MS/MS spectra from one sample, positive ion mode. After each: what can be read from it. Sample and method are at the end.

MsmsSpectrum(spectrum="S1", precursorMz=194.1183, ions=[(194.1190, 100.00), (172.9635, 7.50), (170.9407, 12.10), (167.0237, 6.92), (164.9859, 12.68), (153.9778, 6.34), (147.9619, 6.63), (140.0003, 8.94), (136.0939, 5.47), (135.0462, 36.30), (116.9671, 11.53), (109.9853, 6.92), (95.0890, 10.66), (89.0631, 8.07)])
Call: Best ion formula, uncertain: C11H16NO2+. This scan alone may not settle the call. RT 128 s.

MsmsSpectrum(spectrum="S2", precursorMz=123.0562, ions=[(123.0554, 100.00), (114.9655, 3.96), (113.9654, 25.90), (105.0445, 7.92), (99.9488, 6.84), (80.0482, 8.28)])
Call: Best ion formula, uncertain: C6H7N2O+. This scan alone may not settle the call. RT 132 s.

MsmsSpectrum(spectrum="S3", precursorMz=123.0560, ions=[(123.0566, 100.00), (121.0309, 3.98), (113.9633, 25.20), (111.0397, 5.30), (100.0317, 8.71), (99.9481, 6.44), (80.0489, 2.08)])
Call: Best ion formula, uncertain: C6H7N2O+. RT 136 s.

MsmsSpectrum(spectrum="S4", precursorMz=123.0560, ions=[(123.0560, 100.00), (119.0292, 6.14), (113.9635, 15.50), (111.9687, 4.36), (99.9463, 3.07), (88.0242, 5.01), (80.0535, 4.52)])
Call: Best ion formula, uncertain: C6H7N2O+. This scan alone may not settle the call. RT 137 s.

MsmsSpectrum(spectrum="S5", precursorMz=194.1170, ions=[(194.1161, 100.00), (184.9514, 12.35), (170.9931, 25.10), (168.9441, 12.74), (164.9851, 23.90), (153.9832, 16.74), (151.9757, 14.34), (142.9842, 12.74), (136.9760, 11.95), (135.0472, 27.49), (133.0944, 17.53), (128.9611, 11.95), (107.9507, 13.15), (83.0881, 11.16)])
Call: Best ion formula, uncertain: C11H16NO2+. This scan alone may not settle the call. Much of the strong signal is not assigned to this ion. RT 138 s.

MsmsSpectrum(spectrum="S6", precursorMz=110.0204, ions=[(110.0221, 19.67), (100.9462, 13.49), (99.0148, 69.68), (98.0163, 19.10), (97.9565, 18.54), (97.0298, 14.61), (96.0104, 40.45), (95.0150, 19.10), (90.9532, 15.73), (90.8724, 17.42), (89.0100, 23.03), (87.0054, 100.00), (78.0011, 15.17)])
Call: Likely magnesium adduct ion: MgC2H7O2Na+. This scan alone may not settle the call. RT 139 s.

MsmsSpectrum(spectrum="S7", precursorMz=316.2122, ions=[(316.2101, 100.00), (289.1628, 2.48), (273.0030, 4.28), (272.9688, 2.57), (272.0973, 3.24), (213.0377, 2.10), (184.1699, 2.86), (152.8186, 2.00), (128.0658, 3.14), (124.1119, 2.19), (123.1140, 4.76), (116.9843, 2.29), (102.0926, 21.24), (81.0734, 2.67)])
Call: C16H30NO5+; most likely C16H29NO5 as [M+H]+. No structure assigned. This scan alone may not settle the call. RT 140 s.
Peaks:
  316.2101 = precursor
  184.1699 = C11H22NO+ (C5H8O4 lost)
  124.1119 = C8H14N+ (C8H16O5 lost)
  102.0926 = C5H12NO+
Structure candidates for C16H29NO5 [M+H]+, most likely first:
  COC(=O)CCC(=O)OCCN1C(C)(C)CC(O)CC1(C)C (0.09)
  CC1(C)CC(OC(=O)CCCC(=O)O)CC(C)(C)N1CCO (in silico) (0.03)
  other (0.88)

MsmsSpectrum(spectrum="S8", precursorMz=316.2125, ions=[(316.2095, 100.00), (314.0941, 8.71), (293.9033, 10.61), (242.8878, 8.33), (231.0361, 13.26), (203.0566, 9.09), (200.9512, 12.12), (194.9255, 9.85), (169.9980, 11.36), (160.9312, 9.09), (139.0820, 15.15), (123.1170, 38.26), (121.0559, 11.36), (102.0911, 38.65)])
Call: Ion formula C16H30NO5+; adduct and structure open. This scan alone may not settle the call. RT 141 s.

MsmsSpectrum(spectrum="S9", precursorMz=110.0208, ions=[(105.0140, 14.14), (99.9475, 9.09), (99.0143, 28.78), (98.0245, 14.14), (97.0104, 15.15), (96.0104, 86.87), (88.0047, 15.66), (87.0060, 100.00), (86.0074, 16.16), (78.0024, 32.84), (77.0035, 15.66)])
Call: Unknown. RT 141 s.

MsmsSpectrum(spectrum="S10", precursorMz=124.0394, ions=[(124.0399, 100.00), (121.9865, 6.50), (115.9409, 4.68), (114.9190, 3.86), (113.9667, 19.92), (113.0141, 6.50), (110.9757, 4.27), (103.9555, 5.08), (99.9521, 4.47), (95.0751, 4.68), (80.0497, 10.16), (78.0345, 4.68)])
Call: Best ion formula, uncertain: C6H6NO2+. RT 142 s.

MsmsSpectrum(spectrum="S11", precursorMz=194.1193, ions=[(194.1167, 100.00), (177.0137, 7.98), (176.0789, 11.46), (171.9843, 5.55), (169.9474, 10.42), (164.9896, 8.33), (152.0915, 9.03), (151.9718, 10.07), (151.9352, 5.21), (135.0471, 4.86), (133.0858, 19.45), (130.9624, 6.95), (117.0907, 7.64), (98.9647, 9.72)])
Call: Best ion formula, uncertain: C11H16NO2+. This scan alone may not settle the call. RT 143 s.

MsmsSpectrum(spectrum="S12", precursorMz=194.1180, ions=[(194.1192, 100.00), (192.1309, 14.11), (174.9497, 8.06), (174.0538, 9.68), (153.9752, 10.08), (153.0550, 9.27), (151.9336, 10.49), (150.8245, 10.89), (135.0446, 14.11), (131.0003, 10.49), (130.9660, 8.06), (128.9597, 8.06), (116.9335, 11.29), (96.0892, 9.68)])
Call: Ion formula C11H16NO2+; adduct and structure open. This scan alone may not settle the call. RT 144 s.

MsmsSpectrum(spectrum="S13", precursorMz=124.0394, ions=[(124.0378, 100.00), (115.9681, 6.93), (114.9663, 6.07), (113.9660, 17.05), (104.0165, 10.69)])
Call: Ion formula C6H6NO2+; adduct and structure open. This scan alone may not settle the call. RT 146 s.

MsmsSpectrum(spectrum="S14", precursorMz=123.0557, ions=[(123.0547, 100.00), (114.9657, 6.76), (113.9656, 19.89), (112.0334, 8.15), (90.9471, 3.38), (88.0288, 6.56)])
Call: Best ion formula, uncertain: C6H7N2O+. This scan alone may not settle the call. RT 146 s.

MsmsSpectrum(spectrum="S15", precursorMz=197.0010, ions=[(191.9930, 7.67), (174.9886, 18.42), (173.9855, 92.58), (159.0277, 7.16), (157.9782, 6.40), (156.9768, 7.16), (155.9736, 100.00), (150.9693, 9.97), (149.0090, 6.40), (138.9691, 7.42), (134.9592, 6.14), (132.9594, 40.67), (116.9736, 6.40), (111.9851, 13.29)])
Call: Reads as inorganic or metal-containing ion. RT 147 s.

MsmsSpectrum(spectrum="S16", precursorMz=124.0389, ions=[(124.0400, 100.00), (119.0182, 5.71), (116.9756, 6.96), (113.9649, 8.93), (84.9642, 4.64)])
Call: Ion formula C6H6NO2+; adduct and structure open. This scan alone may not settle the call. RT 148 s.

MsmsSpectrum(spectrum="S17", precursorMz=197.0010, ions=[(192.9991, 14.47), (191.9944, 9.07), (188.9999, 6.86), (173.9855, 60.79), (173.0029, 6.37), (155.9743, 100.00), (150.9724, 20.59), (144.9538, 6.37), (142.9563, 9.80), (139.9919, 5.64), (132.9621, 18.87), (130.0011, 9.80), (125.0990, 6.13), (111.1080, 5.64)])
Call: Reads as inorganic or metal-containing ion. RT 148 s.

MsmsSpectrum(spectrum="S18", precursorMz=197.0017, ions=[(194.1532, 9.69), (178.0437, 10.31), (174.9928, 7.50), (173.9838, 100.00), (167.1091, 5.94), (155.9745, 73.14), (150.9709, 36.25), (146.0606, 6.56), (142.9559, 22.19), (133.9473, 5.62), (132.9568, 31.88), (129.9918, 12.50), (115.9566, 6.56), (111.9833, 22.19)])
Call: Reads as inorganic or metal-containing ion. RT 149 s.

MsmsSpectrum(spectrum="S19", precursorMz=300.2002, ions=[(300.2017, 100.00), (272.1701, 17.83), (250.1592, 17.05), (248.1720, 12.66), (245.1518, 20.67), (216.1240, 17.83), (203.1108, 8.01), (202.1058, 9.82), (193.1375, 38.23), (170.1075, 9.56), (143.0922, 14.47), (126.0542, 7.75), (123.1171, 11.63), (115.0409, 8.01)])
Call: Losses from the precursor: C2H4 to 272.1701. RT 151 s.

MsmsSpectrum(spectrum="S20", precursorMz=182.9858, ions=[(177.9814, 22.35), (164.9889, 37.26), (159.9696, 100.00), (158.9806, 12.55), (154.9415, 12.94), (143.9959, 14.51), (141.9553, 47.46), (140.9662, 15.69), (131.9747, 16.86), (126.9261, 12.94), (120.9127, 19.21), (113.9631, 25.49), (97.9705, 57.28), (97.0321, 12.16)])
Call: Reads as inorganic or metal-containing ion. This scan alone may not settle the call. RT 154 s.

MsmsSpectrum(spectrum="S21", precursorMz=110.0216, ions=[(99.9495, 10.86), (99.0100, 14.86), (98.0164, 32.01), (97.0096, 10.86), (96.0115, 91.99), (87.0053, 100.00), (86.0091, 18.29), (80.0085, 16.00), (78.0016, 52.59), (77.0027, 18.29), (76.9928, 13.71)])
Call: Likely magnesium adduct ion: MgC2H7O2Na+. RT 154 s.

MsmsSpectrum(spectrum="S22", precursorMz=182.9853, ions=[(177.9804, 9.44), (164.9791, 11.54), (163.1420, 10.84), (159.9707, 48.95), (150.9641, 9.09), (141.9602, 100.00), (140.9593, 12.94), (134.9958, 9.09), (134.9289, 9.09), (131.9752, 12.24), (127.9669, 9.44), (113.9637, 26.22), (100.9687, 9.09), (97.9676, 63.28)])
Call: Reads as inorganic or metal-containing ion. RT 155 s.

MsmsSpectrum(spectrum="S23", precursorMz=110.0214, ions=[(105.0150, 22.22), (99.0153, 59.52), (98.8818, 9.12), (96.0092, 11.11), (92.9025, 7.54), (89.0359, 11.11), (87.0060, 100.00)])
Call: No confident match or formula. RT 156 s.

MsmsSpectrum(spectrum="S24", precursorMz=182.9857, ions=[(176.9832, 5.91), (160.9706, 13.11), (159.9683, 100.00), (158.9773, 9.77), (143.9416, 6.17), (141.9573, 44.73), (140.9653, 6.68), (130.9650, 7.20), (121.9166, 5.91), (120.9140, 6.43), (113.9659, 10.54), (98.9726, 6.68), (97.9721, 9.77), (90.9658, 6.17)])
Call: Reads as inorganic or metal-containing ion. RT 157 s.

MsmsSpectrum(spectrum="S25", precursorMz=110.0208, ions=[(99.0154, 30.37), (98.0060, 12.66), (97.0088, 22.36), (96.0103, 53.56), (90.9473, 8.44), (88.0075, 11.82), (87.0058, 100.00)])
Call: Likely magnesium adduct ion: MgC2H4N3O+. This scan alone may not settle the call. RT 158 s.

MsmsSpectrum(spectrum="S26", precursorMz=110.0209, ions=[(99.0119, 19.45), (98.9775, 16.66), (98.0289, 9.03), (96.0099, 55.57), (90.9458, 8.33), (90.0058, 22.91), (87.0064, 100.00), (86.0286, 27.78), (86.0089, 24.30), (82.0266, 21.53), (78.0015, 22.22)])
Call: Likely magnesium adduct ion: MgC2H4N3O+. This scan alone may not settle the call. RT 159 s.

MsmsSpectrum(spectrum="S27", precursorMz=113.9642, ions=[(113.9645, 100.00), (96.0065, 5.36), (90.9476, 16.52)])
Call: Likely iron adduct ion: FeC2H4NO+. This scan alone may not settle the call. RT 160 s.

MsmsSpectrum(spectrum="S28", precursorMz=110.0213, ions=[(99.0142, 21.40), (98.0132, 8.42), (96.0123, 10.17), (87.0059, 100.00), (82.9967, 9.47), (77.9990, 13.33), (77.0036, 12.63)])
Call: Likely magnesium adduct ion: MgC2H4N3O+. This scan alone may not settle the call. RT 162 s.

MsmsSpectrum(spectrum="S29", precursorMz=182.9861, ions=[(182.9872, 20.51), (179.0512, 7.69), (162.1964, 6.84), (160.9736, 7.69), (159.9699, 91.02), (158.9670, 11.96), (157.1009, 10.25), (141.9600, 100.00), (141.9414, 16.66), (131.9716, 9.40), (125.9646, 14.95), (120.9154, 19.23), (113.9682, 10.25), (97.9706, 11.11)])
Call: Reads as inorganic or metal-containing ion. This scan alone may not settle the call. RT 164 s.

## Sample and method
Mass spectrometer: maXis
Study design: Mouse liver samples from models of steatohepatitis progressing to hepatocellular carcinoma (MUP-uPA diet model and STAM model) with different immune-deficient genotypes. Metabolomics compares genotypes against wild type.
Run type: blank
Title: Steatohepatitis progresses to cancer via immunosuppression of HCC
Accession: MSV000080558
